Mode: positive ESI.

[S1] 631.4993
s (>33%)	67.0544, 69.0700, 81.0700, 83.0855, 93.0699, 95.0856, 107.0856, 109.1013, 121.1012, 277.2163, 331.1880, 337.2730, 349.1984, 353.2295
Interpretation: Fragments with one fitting formula: 109.1013 C8H13+, 107.0856 C8H11+, 95.0856 C7H11+, 93.0699 C7H9+, 83.0855 C6H11+, 81.0700 C6H9+, 69.0700 C5H9+, 67.0544 C5H7+. Formula candidates: C33H67N4O7+, score 0.17. Observed at 8.6 min.

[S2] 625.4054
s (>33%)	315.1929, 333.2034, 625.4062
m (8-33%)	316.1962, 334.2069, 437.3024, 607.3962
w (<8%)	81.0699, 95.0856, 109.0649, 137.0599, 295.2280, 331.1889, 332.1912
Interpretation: Ion formula probably C36H58NaO7+. This ion alone may not settle the call. (p = 0.56). Observed at 8.6 min.
Peaks:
- 625.4062 = precursor
- 607.3962 = C36H56NaO6+
- 437.3024 = C27H42NaO3+
- 333.2034 = C18H30NaO4+
- 331.1889 = C18H28NaO4+
- 315.1929 = C18H28NaO3+
- 295.2280 = C18H31O3+
- 137.0599 = C8H9O2+
- 109.0649 = C7H9O+
- 95.0856 = C7H11+
- 81.0699 = C6H9+

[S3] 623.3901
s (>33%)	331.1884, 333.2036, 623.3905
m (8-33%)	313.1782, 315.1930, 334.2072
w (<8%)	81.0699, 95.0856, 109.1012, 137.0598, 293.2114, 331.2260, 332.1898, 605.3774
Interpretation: Fragments with one fitting formula: 137.0598 C8H9O2+, 95.0856 C7H11+, 81.0699 C6H9+. Observed at 8.7 min.

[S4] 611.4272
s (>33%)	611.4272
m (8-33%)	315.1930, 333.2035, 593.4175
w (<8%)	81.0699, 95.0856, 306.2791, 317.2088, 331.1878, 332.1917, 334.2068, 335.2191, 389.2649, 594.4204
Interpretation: Mass differences fit H2O to 593.4175. Fragments with one fitting formula: 95.0856 C7H11+, 81.0699 C6H9+. Formula candidates: C34H63N2O3S2+, score 0.14. Observed at 8.7 min.

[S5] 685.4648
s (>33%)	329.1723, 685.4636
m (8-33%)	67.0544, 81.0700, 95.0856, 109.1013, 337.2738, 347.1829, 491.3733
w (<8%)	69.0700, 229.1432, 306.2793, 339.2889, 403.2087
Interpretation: Fragments with one fitting formula: 109.1013 C8H13+, 95.0856 C7H11+, 81.0700 C6H9+, 69.0700 C5H9+, 67.0544 C5H7+. Formula candidates: C39H66NaO8+, score 0.47. Observed at 8.7 min.

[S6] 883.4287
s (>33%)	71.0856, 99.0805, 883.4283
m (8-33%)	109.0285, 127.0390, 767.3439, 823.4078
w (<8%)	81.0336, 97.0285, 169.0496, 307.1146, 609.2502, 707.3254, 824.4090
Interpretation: Likely formula C42H68O18 ([M+Na]+, ion C42H68NaO18+). (p = 0.79). Observed at 8.7 min.
Peaks:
- 883.4283 = precursor
- 823.4078 = C40H64NaO16+
- 767.3439 = C36H56NaO16+
- 707.3254 = C34H52NaO14+
- 609.2502 = C28H42NaO13+
- 307.1146 = C14H20NaO6+
- 169.0496 = C8H9O4+
- 127.0390 = C6H7O3+
- 109.0285 = C6H5O2+
- 99.0805 = C6H11O+
- 97.0285 = C5H5O2+
- 81.0336 = C5H5O+
- 71.0856 = C5H11+

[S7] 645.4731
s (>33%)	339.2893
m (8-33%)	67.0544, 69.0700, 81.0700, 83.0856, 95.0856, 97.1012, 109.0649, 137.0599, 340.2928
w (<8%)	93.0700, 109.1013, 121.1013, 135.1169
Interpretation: Formula candidates: C39H65O7+, score 0.85. Top candidate: [M+H]+ of C39H64O7. If C39H65O7+: main product ions: 339.2893 C21H39O3+, 137.0599 C8H9O2+, 135.1169 C10H15+, 109.1013 C8H13+, 109.0649 C7H9O+, 97.1012 C7H13+, 95.0856 C7H11+, 93.0700 C7H9+, 83.0856 C6H11+, 81.0700 C6H9+, 69.0700 C5H9+, 67.0544 C5H7+. Observed at 8.7 min.

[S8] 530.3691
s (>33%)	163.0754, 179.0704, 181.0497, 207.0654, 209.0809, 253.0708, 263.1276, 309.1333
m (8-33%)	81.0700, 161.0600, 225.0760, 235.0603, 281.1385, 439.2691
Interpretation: Likely formula C28H48O8 ([M+NH4]+, ion C28H52NO8+). (p = 0.86). Observed at 8.7 min.
Peaks:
- 281.1385 = C15H21O5+
- 263.1276 = C15H19O4+
- 253.0708 = C12H13O6+
- 235.0603 = C12H11O5+
- 225.0760 = C11H13O5+
- 209.0809 = C11H13O4+
- 207.0654 = C11H11O4+
- 181.0497 = C9H9O4+
- 179.0704 = C10H11O3+
- 163.0754 = C10H11O2+
- 161.0600 = C10H9O2+
- 81.0700 = C6H9+

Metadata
Organism or sample type: Alternaria
Instrument: Q Exactive
Run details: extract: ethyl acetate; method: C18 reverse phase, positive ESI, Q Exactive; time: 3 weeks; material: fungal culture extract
Title: Chemical and Genetic Fungal Diversity
Accession: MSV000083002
